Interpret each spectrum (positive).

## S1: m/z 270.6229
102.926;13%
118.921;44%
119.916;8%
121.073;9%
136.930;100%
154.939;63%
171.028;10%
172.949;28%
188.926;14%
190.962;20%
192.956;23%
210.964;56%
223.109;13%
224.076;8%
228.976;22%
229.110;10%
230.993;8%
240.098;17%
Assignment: Likely inorganic or metal-containing ion. It comes off at 489 s.

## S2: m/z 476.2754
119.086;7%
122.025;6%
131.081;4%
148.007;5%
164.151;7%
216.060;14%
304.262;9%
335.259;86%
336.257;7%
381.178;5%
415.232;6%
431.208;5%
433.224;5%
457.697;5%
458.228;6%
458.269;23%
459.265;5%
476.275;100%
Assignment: Fragment formulas: 381.178 C20H30O5P+, 304.262 C20H34NO+, 216.060 C5H15NO6P+. The ion is C23H43NO7P+. It comes off at 468 s.

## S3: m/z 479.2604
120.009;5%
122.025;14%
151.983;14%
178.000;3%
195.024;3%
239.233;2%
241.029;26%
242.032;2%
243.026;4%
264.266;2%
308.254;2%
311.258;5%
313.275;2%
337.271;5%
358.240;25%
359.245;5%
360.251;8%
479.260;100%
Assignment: Peaks explained: 358.240 C19H36NO3S+, 337.271 C21H37O3+, 308.254 C19H34NO2+, 264.266 C18H34N+, 239.233 C16H31O+, 122.025 C3H8NO2S+. Likely CCCCCCCCCCCCCCCC(=O)NC(CSSCC(N)C(=O)O)C(=O)O or a close isomer (C22H42N2O5S2, [M+H]+). It comes off at 495 s.
Ranked candidates for C22H42N2O5S2 [M+H]+: CCCCCCCCCCCCCCCC(=O)NC(CSSCC(N)C(=O)O)C(=O)O 75%; none of these 25%

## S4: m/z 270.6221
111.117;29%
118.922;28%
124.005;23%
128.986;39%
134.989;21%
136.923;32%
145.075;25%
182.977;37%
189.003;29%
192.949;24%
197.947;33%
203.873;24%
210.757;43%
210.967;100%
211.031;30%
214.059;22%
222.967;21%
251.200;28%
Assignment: Likely inorganic or metal-containing ion. A better scan would help confirm this. It comes off at 483 s.

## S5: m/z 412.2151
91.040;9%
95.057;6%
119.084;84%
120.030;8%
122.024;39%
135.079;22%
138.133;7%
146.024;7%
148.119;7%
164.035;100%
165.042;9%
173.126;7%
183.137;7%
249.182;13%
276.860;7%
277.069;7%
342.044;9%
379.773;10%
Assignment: Small ions: 119.084 C9H11+. No confident formula. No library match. It comes off at 466 s.

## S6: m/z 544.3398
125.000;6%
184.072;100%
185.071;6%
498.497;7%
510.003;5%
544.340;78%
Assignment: No confident formula. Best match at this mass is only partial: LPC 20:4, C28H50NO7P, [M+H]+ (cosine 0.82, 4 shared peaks). It comes off at 486 s.

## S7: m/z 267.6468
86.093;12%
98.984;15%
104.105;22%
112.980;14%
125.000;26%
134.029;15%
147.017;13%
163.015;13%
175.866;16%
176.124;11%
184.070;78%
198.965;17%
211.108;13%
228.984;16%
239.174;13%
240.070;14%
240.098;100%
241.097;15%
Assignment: No confident formula. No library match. It comes off at 498 s.

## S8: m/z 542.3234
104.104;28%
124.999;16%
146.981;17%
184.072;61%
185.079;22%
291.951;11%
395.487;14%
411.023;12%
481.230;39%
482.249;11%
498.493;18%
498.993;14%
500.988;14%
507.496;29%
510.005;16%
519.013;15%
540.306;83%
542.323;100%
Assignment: Assigned ions: 185.079 C9H13O4+, 184.072 C5H15NO4P+, 124.999 C2H6O4P+. Best ion formula, uncertain: C28H49NO7P+. It comes off at 471 s.

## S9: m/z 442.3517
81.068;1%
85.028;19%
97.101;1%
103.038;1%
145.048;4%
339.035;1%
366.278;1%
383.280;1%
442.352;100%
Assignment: Best ion formula, uncertain: C25H48NO5+. This ion alone may not settle the call. It comes off at 490 s.

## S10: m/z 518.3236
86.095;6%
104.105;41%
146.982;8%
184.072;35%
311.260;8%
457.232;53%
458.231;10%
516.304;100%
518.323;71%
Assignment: Fragment formulas: 184.072 C5H15NO4P+, 104.105 C5H14NO+, 86.095 C5H12N+. C26H49NO7P+; most likely C26H48NO7P as [M+H]+. No structure assigned. It comes off at 472 s.

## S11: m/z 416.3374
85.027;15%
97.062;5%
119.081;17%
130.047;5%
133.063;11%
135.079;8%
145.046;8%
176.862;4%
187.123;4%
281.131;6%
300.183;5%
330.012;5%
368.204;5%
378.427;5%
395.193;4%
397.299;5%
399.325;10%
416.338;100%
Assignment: Small ions: 85.027 C4H5O2+. No confident formula. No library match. It comes off at 477 s.

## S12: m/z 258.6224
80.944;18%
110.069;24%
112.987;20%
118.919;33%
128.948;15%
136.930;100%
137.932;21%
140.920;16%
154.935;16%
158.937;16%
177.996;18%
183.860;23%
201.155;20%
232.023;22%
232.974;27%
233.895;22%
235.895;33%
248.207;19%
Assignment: Likely inorganic or metal-containing ion. A better scan would help confirm this. It comes off at 480 s.

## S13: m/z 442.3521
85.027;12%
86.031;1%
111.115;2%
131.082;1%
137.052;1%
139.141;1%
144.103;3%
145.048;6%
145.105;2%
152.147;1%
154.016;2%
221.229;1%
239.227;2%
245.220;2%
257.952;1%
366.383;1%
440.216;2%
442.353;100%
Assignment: Small ions: 111.115 C8H15+, 85.027 C4H5O2+. No confident formula. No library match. It comes off at 487 s.

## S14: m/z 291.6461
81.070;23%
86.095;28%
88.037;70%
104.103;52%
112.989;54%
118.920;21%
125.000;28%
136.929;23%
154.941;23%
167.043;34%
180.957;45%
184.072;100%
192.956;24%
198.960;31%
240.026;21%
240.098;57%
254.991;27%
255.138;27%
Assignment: Small ions: 86.095 C5H12N+, 81.070 C6H9+. No confident formula. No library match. It comes off at 491 s.

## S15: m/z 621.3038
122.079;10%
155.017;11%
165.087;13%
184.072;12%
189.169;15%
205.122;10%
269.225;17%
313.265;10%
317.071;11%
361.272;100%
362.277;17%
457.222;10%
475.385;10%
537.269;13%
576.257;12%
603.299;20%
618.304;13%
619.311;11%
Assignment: Main product ions: 361.272 C23H37O3+, 269.225 C20H29+, 155.017 C3H7O7+. Tentatively the lipid LPI 20:4 (C29H49O12P, [M+H]+). It comes off at 494 s.

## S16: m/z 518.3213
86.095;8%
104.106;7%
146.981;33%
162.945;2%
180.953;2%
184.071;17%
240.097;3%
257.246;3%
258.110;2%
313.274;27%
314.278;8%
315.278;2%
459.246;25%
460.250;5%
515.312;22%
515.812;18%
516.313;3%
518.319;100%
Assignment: Precursor loses C3H9N to 459.246. Assigned ions: 459.246 C21H41NaO7P+, 146.981 C2H5NaO4P+, 86.095 C5H12N+. Likely the lipid LPC 16:0 (C24H50NO7P, [M+Na]+). It comes off at 496 s.

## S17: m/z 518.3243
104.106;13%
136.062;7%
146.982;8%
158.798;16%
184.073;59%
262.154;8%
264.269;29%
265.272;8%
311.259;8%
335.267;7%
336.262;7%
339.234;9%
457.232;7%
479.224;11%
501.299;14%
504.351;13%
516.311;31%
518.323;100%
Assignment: Best ion formula, uncertain: C26H49NO7P+. A better scan would help confirm this. It comes off at 468 s.

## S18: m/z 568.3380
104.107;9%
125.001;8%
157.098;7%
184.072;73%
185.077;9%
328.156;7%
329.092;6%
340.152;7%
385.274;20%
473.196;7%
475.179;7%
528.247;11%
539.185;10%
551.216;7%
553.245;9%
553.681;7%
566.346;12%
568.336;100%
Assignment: Peaks explained: 184.072 C5H15NO4P+, 104.107 C5H14NO+. Best ion formula, uncertain: C30H51NO7P+. It comes off at 488 s.

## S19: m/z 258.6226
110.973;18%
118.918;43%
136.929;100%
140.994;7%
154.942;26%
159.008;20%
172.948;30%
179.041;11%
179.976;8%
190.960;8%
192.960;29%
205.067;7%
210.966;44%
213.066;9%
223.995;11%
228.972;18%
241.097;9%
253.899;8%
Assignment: Likely inorganic or metal-containing ion. It comes off at 486 s.

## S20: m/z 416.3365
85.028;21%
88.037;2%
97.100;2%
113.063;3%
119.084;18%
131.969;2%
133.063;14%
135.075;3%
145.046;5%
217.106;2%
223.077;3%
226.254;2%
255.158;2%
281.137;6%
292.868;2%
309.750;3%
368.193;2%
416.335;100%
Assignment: Best ion formula, uncertain: C23H46NO5+. A better scan would help confirm this. It comes off at 476 s.

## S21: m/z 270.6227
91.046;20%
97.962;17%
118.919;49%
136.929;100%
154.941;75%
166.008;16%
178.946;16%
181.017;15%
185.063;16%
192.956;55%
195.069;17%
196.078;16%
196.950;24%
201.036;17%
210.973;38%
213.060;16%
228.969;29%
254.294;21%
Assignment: Likely inorganic or metal-containing ion. A better scan would help confirm this. It comes off at 482 s.

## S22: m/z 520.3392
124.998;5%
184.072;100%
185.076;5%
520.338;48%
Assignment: Assigned ions: 184.072 C5H15NO4P+, 124.998 C2H6O4P+. Likely the lipid LPC 18:2 (C26H50NO7P, [M+H]+). It comes off at 483 s.

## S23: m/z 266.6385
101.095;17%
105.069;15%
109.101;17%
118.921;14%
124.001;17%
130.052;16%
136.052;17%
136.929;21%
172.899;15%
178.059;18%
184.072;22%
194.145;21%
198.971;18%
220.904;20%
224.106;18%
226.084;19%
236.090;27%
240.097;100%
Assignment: No confident formula. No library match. It comes off at 465 s.

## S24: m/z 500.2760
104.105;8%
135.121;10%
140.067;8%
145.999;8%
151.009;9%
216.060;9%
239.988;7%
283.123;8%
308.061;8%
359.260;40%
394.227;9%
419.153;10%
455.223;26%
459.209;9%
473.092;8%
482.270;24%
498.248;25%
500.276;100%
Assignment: The ion is C25H43NO7P+. A better scan would help confirm this. It comes off at 469 s.

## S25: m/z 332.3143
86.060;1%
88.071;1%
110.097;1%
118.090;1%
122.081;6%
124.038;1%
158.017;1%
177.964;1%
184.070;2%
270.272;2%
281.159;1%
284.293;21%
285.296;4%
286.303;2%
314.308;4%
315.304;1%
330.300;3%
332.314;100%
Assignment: Best ion formula, uncertain: C19H42NO3+. A better scan would help confirm this. It comes off at 482 s.

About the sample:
Organism: Mus musculus
MS platform: Bruker impact HD (Q-TOF)
Preparation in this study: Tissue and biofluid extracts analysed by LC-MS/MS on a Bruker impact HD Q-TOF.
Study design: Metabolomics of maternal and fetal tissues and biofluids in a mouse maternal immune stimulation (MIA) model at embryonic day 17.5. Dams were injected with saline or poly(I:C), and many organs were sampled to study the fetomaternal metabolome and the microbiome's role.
Time: embryonic day 17.5
Project: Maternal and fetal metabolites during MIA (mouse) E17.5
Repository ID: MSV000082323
